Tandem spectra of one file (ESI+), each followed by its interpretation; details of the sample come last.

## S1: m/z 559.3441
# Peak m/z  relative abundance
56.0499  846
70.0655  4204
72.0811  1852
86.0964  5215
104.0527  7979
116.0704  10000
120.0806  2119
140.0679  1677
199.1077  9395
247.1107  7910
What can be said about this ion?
Small ions: 120.0806 C8H10N+, 116.0704 C5H10NO2+, 86.0964 C5H12N+, 72.0811 C4H10N+, 70.0655 C4H8N+, 56.0499 C3H6N+. No formula scored well. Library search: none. Elutes at 3.0 min.

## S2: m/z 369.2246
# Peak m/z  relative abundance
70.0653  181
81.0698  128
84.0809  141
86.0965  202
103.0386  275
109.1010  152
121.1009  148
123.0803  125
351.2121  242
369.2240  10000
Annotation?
Small ions: 109.1010 C8H13+, 103.0386 C4H7O3+, 86.0965 C5H12N+, 84.0809 C5H10N+, 81.0698 C6H9+, 70.0653 C4H8N+. No formula scored well. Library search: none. Elutes at 3.0 min.

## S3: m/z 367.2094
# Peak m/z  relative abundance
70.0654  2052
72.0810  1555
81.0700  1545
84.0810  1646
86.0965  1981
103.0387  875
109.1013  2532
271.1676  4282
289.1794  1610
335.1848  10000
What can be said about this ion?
Precursor loses CH4O to 335.1848. Small ions: 109.1013 C8H13+, 103.0387 C4H7O3+, 86.0965 C5H12N+, 84.0810 C5H10N+, 81.0700 C6H9+, 72.0810 C4H10N+, 70.0654 C4H8N+. No formula scored well. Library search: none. Elutes at 2.8 min.

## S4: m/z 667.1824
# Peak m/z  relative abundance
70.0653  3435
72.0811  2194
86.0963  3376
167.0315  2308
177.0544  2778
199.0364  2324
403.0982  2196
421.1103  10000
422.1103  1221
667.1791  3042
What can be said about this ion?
Small ions: 86.0963 C5H12N+, 72.0811 C4H10N+, 70.0653 C4H8N+. No formula scored well. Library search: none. Elutes at 2.9 min.

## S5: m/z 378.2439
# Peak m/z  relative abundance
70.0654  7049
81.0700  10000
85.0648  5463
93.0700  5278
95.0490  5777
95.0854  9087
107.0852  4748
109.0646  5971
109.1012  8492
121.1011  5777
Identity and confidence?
Small ions: 109.1012 C8H13+, 107.0852 C8H11+, 95.0854 C7H11+, 93.0700 C7H9+, 81.0700 C6H9+, 70.0654 C4H8N+. Formula candidates: C25H32NO2+, score 0.31. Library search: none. Elutes at 2.8 min.

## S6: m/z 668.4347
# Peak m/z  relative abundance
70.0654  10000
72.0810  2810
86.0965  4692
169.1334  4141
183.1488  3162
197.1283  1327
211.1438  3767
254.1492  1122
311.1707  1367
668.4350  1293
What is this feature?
[M+H]+ of C32H57N7O8; a weak lead is CCC(C)C(N)C(=O)N1CCCC1C(=O)NC(C(=O)NCC(=O)NC(CC(C)C)C(=O)NC(C(=O)NCC(=O)O)C(C)CC)C(C)C or something close to it. Confidence 0.51. Elutes at 2.9 min.
Assigned peaks: 668.4350 precursor; 254.1492 C12H20N3O3+; 211.1438 C11H19N2O2+; 197.1283 C10H17N2O2+; 183.1488 C10H19N2O+; 169.1334 C9H17N2O+; 86.0965 C5H12N+; 72.0810 C4H10N+; 70.0654 C4H8N+

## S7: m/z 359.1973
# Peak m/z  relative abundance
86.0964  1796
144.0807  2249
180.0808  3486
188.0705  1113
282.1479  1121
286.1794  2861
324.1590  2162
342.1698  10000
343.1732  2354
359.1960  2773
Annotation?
C20H27N2O4+; most likely C20H26N2O4 as [M+H]+. No structure assigned. Confidence 0.80. Elutes at 3.0 min.
Assigned peaks: 359.1960 precursor; 342.1698 C20H24NO4+ (loss of NH3); 324.1590 C20H22NO3+ (loss of H2O + NH3); 286.1794 C18H24NO2+ (loss of C2H3NO2); 282.1479 C18H20NO2+ (loss of C2H7NO2); 188.0705 C11H10NO2+ (loss of C9H17NO2); 180.0808 C13H10N+ (loss of C7H17NO4); 144.0807 C10H10N+; 86.0964 C5H12N+
Structure candidates for C20H26N2O4 [M+H]+, most likely first: O=C(O)CCCCCCCC1NC(C(=O)O)Cc2c1[nH]c1ccccc21 (in silico), p=0.17; not listed, p=0.83

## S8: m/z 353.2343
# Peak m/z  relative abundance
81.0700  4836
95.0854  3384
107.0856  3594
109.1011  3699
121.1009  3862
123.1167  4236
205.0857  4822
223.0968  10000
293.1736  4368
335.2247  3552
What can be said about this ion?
Precursor loses H2O to 335.2247. Small ions: 123.1167 C9H15+, 109.1011 C8H13+, 107.0856 C8H11+, 95.0854 C7H11+, 81.0700 C6H9+. No formula scored well. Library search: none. Elutes at 3.0 min.

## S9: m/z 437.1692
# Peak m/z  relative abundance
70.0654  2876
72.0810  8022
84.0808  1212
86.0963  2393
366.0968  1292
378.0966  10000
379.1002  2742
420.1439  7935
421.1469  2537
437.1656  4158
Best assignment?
Best ion formula, uncertain: C24H25N2O6+. A better scan would help confirm this. Confidence 0.79. Elutes at 2.9 min.
Assigned peaks: 437.1656 precursor; 420.1439 C24H22NO6+ (loss of NH3); 378.0966 C21H16NO6+ (loss of C3H9N); 366.0968 C20H16NO6+ (loss of C4H9N); 86.0963 C5H12N+; 84.0808 C5H10N+; 72.0810 C4H10N+; 70.0654 C4H8N+

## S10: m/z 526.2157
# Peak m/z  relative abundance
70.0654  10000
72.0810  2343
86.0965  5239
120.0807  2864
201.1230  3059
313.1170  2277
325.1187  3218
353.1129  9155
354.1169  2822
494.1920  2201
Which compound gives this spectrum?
Best ion formula, uncertain: C27H32N3O8+. Confidence 0.53. Elutes at 2.8 min.
Assigned peaks: 494.1920 C26H28N3O7+ (loss of CH4O); 353.1129 C19H17N2O5+ (loss of C8H15NO3); 325.1187 C18H17N2O4+; 313.1170 C17H17N2O4+; 201.1230 C9H17N2O3+; 120.0807 C8H10N+; 86.0965 C5H12N+; 72.0810 C4H10N+; 70.0654 C4H8N+

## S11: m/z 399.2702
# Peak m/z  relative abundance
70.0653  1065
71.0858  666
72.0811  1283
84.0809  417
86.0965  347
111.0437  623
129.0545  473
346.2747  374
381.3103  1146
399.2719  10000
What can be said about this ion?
Small ions: 86.0965 C5H12N+, 84.0809 C5H10N+, 72.0811 C4H10N+, 71.0858 C5H11+, 70.0653 C4H8N+. No formula scored well. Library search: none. Elutes at 2.9 min.

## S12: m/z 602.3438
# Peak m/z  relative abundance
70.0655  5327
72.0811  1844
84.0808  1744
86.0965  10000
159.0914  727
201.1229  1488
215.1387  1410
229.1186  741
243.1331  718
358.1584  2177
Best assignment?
Best ion formula, uncertain: C27H48N5O10+. Confidence 0.59. Elutes at 2.8 min.
Assigned peaks: 243.1331 C11H19N2O4+; 229.1186 C10H17N2O4+; 215.1387 C10H19N2O3+; 201.1229 C9H17N2O3+; 159.0914 C10H11N2+; 86.0965 C5H12N+; 84.0808 C5H10N+; 72.0811 C4H10N+; 70.0655 C4H8N+

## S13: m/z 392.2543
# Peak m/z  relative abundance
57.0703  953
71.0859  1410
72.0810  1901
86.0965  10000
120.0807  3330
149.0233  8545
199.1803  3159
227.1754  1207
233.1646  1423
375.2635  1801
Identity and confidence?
[M+H]+ of C21H33N3O4; a weak lead is Leu-Ile-Phe, CCC(C)C(NC(=O)C(N)CC(C)C)C(=O)NC(Cc1ccccc1)C(=O)O or something close to it. Class: Polypeptides. Confidence 0.52. Elutes at 2.8 min.
Assigned peaks: 233.1646 C14H21N2O+ (loss of C7H13NO3); 227.1754 C12H23N2O2+ (loss of C9H11NO2); 199.1803 C11H23N2O+ (loss of C10H11NO3); 149.0233 C8H5O3+; 120.0807 C8H10N+; 86.0965 C5H12N+; 72.0810 C4H10N+; 71.0859 C5H11+; 57.0703 C4H9+

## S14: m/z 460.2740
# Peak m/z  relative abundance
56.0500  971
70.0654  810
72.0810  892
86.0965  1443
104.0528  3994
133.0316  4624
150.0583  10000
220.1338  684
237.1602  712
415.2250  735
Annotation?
Best ion formula, uncertain: C23H42NO6S+. A better scan would help confirm this. Confidence 0.70. Elutes at 2.8 min.
Assigned peaks: 220.1338 C13H18NO2+; 150.0583 C5H12NO2S+; 133.0316 C5H9O2S+; 104.0528 C4H10NS+; 86.0965 C5H12N+; 72.0810 C4H10N+; 70.0654 C4H8N+; 56.0500 C3H6N+

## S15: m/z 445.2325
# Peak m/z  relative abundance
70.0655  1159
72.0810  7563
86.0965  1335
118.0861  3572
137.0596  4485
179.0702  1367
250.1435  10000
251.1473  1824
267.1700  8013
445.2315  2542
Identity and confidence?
Tentatively JBIR-94, COc1cc(CCC(=O)NCCCCNC(=O)CCc2ccc(O)c(OC)c2)ccc1O (C24H32N2O6, [M+H]+). Confidence 0.66. Elutes at 2.9 min.
Assigned peaks: 445.2315 precursor; 267.1700 C14H23N2O3+ (loss of C10H10O3); 250.1435 C14H20NO3+ (loss of C10H13NO3); 179.0702 C10H11O3+; 137.0596 C8H9O2+; 118.0861 C5H12NO2+; 86.0965 C5H12N+; 72.0810 C4H10N+; 70.0655 C4H8N+
Structure candidates for C24H32N2O6 [M+H]+, most likely first: JBIR-94, COc1cc(CCC(=O)NCCCCNC(=O)CCc2ccc(O)c(OC)c2)ccc1O, p=0.66; not listed, p=0.34

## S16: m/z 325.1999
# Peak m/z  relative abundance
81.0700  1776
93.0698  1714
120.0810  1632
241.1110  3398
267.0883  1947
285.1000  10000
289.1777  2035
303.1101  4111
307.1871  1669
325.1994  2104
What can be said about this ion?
Precursor loses 2 H2O to 289.1777. Small ions: 120.0810 C8H10N+, 93.0698 C7H9+, 81.0700 C6H9+. No formula scored well. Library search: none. Elutes at 2.8 min.

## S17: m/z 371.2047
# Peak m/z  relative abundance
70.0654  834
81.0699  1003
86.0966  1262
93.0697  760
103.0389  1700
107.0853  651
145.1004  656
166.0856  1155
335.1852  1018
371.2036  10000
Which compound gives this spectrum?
Precursor loses 2 H2O to 335.1852. Small ions: 145.1004 C11H13+, 107.0853 C8H11+, 103.0389 C4H7O3+, 93.0697 C7H9+, 86.0966 C5H12N+, 81.0699 C6H9+, 70.0654 C4H8N+. No formula scored well. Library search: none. Elutes at 2.8 min.

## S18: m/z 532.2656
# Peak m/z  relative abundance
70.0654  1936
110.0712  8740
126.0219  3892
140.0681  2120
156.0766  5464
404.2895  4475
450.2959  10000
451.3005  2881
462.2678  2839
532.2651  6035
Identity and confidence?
Small ions: 70.0654 C4H8N+. No formula scored well. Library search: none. Elutes at 3.0 min.

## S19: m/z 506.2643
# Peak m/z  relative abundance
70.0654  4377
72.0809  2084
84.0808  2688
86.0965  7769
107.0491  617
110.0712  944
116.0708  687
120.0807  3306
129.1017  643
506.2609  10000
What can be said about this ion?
Small ions: 120.0807 C8H10N+, 116.0708 C5H10NO2+, 86.0965 C5H12N+, 84.0808 C5H10N+, 72.0809 C4H10N+, 70.0654 C4H8N+. No formula scored well. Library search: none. Elutes at 2.8 min.

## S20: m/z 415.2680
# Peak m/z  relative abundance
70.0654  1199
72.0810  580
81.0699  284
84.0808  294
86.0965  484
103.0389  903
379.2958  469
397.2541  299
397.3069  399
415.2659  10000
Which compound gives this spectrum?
Small ions: 103.0389 C4H7O3+, 86.0965 C5H12N+, 84.0808 C5H10N+, 81.0699 C6H9+, 72.0810 C4H10N+, 70.0654 C4H8N+. No formula scored well. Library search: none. Elutes at 2.9 min.

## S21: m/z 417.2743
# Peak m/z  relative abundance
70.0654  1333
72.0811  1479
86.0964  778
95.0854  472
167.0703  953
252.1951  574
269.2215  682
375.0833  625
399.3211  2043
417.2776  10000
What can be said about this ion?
Small ions: 95.0854 C7H11+, 86.0964 C5H12N+, 72.0811 C4H10N+, 70.0654 C4H8N+. No formula scored well. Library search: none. Elutes at 2.9 min.

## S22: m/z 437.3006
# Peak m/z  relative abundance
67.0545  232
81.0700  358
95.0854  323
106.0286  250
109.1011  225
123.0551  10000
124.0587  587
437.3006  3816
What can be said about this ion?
Formula candidates: C24H41N2O5+, score 0.78. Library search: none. Elutes at 3.0 min.

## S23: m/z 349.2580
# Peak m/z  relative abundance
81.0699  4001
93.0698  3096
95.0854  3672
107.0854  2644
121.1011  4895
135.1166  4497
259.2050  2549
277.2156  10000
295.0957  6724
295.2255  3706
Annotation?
Precursor loses 3 H2O to 295.2255. Small ions: 135.1166 C10H15+, 107.0854 C8H11+, 95.0854 C7H11+, 93.0698 C7H9+, 81.0699 C6H9+. No formula scored well. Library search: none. Elutes at 2.9 min.

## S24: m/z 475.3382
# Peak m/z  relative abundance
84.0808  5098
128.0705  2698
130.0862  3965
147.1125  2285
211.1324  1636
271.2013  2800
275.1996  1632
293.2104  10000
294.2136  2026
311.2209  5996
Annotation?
Best ion formula, uncertain: C24H47N2O7+. Confidence 0.59. Elutes at 2.9 min.
Assigned peaks: 311.2209 C18H31O4+ (loss of C6H16N2O3); 271.2013 C14H27N2O3+; 211.1324 C12H19O3+; 147.1125 C6H15N2O2+; 130.0862 C6H12NO2+; 128.0705 C6H10NO2+; 84.0808 C5H10N+

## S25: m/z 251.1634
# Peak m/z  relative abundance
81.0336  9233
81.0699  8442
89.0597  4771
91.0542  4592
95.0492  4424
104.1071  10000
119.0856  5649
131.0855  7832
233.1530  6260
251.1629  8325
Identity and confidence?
Precursor loses H2O to 233.1530. Small ions: 131.0855 C10H11+, 119.0856 C9H11+, 104.1071 C5H14NO+, 91.0542 C7H7+, 89.0597 C4H9O2+, 81.0699 C6H9+. No formula scored well. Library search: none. Elutes at 2.9 min.

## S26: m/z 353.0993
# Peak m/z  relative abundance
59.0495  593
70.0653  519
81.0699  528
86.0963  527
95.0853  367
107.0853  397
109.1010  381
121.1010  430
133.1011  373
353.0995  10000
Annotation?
Small ions: 133.1011 C10H13+, 109.1010 C8H13+, 107.0853 C8H11+, 95.0853 C7H11+, 86.0963 C5H12N+, 81.0699 C6H9+, 70.0653 C4H8N+, 59.0495 C3H7O+. No formula scored well. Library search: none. Elutes at 2.9 min.

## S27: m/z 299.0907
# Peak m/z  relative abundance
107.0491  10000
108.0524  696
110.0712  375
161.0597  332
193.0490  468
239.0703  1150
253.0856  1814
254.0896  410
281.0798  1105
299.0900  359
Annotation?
C17H15O5+; most likely C17H14O5 as [M+H]+. No structure assigned. Confidence 0.89. Elutes at 3.0 min.
Assigned peaks: 299.0900 precursor; 281.0798 C17H13O4+ (loss of H2O); 253.0856 C16H13O3+ (loss of CH2O2); 239.0703 C15H11O3+ (loss of C2H4O2); 193.0490 C10H9O4+ (loss of C7H6O); 107.0491 C7H7O+ (loss of C10H8O4)
Structure candidates for C17H14O5 [M+H]+, most likely first: O=C1C=C(c2ccc(O)cc2O)C(Cc2ccc(O)cc2)O1, p=0.50; Eutypoid D, O=C1OCC(Cc2ccc(O)cc2)=C1c1cc(O)cc(O)c1, p=0.04; O=C(O)C=C1c2ccc(O)cc2OC1Cc1ccc(O)cc1, p=0.04; not listed, p=0.42

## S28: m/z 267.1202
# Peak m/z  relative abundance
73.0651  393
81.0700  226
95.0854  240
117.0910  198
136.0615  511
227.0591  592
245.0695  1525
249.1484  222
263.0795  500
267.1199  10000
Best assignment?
Best ion formula, uncertain: C12H20NaO5+. This ion alone may not settle the call. Elutes at 2.8 min.

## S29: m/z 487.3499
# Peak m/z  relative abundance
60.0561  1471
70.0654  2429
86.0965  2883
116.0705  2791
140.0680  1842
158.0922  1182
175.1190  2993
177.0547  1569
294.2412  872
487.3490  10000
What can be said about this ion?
Best ion formula, uncertain: C27H48N2NaO4+. Class: Steroids and steroid derivatives. This ion alone may not settle the call. Confidence 0.86. Elutes at 3.0 min.
Assigned peaks: 487.3490 precursor; 177.0547 C10H9O3+; 140.0680 C5H11NNaO2+; 116.0705 C5H10NO2+; 86.0965 C5H12N+; 70.0654 C4H8N+

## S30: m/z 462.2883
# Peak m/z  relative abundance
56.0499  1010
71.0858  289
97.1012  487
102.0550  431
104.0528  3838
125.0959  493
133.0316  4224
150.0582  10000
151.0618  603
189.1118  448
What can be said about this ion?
Best ion formula, uncertain: C23H44NO6S+. Confidence 0.72. Elutes at 2.9 min.
Assigned peaks: 189.1118 C9H17O4+; 150.0582 C5H12NO2S+; 133.0316 C5H9O2S+; 125.0959 C8H13O+; 104.0528 C4H10NS+; 102.0550 C4H8NO2+; 97.1012 C7H13+; 56.0499 C3H6N+

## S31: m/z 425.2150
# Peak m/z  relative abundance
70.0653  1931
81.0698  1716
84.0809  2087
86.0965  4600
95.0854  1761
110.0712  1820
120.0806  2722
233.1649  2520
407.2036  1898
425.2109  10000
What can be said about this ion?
Best ion formula, uncertain: C18H29N6O6+. This spectrum alone may not be enough to confirm it. Confidence 0.57. Elutes at 3.0 min.
Assigned peaks: 425.2109 precursor; 407.2036 C18H27N6O5+ (loss of H2O); 233.1649 C14H21N2O+ (loss of C4H8N4O5); 120.0806 C8H10N+; 110.0712 C5H8N3+; 95.0854 C7H11+; 86.0965 C5H12N+; 84.0809 C5H10N+; 81.0698 C6H9+; 70.0653 C4H8N+
Structure candidates for C18H28N6O6 [M+H]+, most likely first: Ser-Arg-Tyr, NC(N)=NCCCC(NC(=O)C(N)CO)C(=O)NC(Cc1ccc(O)cc1)C(=O)O, p=0.22; not listed, p=0.78

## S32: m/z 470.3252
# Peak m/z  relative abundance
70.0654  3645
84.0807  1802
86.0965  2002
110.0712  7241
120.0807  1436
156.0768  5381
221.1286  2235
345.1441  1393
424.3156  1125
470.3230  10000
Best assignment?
Small ions: 120.0807 C8H10N+, 86.0965 C5H12N+, 84.0807 C5H10N+, 70.0654 C4H8N+. No formula scored well. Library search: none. Elutes at 2.8 min.

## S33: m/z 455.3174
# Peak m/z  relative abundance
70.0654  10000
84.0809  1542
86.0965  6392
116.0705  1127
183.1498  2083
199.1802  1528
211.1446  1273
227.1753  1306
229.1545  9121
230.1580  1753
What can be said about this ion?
Small ions: 116.0705 C5H10NO2+, 86.0965 C5H12N+, 84.0809 C5H10N+, 70.0654 C4H8N+. No formula scored well. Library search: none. Elutes at 2.8 min.

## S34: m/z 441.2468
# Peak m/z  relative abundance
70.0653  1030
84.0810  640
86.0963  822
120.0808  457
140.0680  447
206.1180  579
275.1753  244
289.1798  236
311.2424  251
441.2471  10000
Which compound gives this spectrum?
Best ion formula, uncertain: C24H33N4O4+. A better scan would help confirm this. Confidence 0.72. Elutes at 2.9 min.
Assigned peaks: 441.2471 precursor; 289.1798 C18H25O3+ (loss of C6H8N4O); 275.1753 C16H23N2O2+ (loss of C8H10N2O2); 206.1180 C12H16NO2+; 120.0808 C8H10N+; 86.0963 C5H12N+; 84.0810 C5H10N+; 70.0653 C4H8N+

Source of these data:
Organism: Mus musculus
Acquired on: Q Exactive
Run details: strain: C57BL/6N; material: feces; method: C18 UHPLC, Q Exactive, positive mode
Title: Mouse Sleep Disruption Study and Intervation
